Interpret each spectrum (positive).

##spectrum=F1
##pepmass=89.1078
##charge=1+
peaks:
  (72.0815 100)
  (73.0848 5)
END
Likely formula C4H12N2 ([M+H]+, ion C4H13N2+). Likely class: Organonitrogen compounds. (p = 0.81). RT 16.7 min. Energy setting: 30.
Chance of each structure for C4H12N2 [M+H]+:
Putrescine, NCCCCN: 16%
1,1-Dimethylethylenediamine, CN(C)CCN: 5%
N-Ethylethylenediamine, CCNCCN: 3%
other: 76%
Fragment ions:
72.0815 = C4H10N+ loss of NH3

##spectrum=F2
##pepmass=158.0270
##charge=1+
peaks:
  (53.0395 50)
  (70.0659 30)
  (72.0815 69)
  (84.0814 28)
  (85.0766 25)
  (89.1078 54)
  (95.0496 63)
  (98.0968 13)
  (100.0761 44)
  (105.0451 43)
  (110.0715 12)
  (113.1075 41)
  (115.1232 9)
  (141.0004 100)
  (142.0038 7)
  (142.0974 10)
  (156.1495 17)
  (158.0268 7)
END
[M+H]+ of C6H7NO2S; best candidate, uncertain: Benzenesulfonamide, NS(=O)(=O)c1ccccc1. Much of the strong signal is not assigned to this ion. RT 16.7 min. Energy setting: 30.

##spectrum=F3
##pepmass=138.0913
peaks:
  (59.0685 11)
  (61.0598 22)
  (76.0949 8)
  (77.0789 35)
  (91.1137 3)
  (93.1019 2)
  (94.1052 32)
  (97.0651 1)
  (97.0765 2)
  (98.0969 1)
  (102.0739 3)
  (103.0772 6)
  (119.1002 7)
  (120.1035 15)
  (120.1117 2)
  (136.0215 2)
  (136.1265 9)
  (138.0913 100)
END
Tentative composition C8H12NO+. RT 16.7 min. Energy setting: 30.

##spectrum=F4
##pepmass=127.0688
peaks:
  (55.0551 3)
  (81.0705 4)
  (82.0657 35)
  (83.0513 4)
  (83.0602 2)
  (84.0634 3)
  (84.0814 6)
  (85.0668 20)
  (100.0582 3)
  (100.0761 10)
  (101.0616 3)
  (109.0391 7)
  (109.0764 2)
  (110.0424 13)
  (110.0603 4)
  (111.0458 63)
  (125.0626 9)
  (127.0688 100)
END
Mass differences fit NH3 to 110.0424. No formula scored well. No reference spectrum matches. RT 16.7 min. Energy setting: 30.

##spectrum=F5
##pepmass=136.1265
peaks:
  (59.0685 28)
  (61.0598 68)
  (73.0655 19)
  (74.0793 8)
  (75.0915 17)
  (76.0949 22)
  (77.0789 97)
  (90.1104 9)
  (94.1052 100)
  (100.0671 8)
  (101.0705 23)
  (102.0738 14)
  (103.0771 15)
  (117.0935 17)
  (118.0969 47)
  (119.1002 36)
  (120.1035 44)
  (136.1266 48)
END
Mass differences fit NH3 to 119.1002. No formula scored well. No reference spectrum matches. RT 16.7 min. Energy setting: 30.

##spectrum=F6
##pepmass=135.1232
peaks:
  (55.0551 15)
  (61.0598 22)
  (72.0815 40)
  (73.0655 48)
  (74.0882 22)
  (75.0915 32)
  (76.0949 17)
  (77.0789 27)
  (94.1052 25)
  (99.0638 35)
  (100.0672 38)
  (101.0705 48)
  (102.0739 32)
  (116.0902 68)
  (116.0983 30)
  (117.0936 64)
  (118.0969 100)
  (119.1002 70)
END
Mass differences fit NH3 to 118.0969. By mass alone: 118.0969 C4H12N3O+, 75.0915 C3H11N2+. No formula scored well. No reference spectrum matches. The spectrum may be mixed. RT 16.8 min. Energy setting: 30.

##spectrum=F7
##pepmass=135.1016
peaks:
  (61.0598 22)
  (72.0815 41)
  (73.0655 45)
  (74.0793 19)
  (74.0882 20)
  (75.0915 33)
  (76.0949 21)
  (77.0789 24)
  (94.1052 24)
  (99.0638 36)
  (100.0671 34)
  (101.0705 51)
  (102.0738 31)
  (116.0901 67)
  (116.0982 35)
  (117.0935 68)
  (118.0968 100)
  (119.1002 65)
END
Likely formula C6H14O3 ([M+H]+, ion C6H15O3+). Much of the strong signal is not assigned to this ion. The spectrum may be mixed. RT 16.8 min. Energy setting: 30.

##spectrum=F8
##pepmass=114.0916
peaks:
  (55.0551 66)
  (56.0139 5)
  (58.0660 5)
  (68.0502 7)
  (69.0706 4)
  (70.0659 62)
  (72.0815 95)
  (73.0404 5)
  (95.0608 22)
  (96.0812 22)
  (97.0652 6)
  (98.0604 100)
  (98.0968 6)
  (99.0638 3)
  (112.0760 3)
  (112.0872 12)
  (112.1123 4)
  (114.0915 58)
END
Likely formula C6H11NO ([M+H]+, ion C6H12NO+). (p = 0.73). RT 16.8 min. Energy setting: 30.
Fragment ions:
55.0551 = C4H7+ loss of C2H5NO
56.0139 = C2H2NO+ loss of C4H10
58.0660 = C3H8N+ loss of C3H4O
68.0502 = C4H6N+ loss of C2H6O
70.0659 = C4H8N+ loss of C2H4O
72.0815 = C4H10N+ loss of C2H2O
96.0812 = C6H10N+ loss of H2O
98.0604 = C5H8NO+ loss of CH4
114.0915 = C6H12NO+ (precursor)

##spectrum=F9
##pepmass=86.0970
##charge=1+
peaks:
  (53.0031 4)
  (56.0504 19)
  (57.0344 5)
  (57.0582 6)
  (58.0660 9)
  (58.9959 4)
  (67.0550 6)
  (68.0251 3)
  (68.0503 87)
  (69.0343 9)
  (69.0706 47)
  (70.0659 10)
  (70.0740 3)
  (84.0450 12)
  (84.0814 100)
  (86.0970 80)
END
Likely formula C5H11N ([M+H]+, ion C5H12N+). RT 16.8 min. Energy setting: 30.

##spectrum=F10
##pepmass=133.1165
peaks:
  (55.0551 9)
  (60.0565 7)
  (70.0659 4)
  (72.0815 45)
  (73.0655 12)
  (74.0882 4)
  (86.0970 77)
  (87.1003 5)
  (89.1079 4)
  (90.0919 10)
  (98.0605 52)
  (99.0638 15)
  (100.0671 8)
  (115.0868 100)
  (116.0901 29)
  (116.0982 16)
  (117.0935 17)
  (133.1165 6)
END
Ion formula C5H14N3O+; adduct and structure open. What was isolated is the M+1 isotope of that ion. The spectrum may be mixed. RT 16.8 min. Energy setting: 30.

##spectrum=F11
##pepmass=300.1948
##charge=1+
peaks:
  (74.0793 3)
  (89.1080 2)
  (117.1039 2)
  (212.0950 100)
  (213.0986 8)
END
No formula scored well. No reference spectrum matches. RT 16.8 min. Energy setting: 30.

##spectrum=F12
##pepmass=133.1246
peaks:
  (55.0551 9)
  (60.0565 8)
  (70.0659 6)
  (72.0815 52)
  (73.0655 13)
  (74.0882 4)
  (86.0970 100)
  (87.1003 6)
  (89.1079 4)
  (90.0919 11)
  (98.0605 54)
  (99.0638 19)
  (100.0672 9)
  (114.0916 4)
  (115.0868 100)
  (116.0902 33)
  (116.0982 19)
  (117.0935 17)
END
Tentative composition C6H15N2O+. What was isolated is the M+2 isotope of that ion. (p = 0.65) The spectrum may be mixed. RT 16.8 min. Energy setting: 30.

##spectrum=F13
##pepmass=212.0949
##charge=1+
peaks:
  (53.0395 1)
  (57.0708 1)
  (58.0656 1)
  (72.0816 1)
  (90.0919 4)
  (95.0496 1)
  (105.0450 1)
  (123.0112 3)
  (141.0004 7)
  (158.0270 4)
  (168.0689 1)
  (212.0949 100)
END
Tentative composition C7H18NO4S+. RT 16.9 min. Energy setting: 30.

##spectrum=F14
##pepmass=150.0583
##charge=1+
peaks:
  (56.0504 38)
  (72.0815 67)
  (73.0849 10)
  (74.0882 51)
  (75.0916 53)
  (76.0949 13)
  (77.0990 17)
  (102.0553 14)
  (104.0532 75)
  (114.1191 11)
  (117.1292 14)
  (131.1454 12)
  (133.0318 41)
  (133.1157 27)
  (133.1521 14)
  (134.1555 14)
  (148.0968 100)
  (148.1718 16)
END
Ion formula C5H12NO2S+; adduct and structure open. RT 16.9 min. Energy setting: 30.

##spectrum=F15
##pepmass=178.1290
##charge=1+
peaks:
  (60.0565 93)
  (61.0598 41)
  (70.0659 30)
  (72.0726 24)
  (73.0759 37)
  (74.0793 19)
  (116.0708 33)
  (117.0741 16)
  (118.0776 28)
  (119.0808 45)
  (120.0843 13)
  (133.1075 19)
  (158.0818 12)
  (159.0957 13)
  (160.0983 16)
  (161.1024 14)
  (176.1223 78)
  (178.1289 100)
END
Mass differences fit NH3 to 161.1024, CH3NO to 133.1075. By mass alone: 119.0808 C4H11N2O2+, 73.0759 C3H9N2+. No formula scored well. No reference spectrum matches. RT 16.9 min. Energy setting: 30.

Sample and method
Organism or sample type: Mus musculus gut microbiota
MS platform: Thermo Q Exactive Orbitrap
Sample: material: culture medium of fecal microbiota; treatment: 13C-inulin; time: 24 h; method: HILIC positive mode; dose: 4 g/L; chromatography: HILIC; SeQuant ZIC-HILIC (150 x 2.1mm, 5um)
Project: Analysis of metabolites in gut microbioal culture media and microbial cells
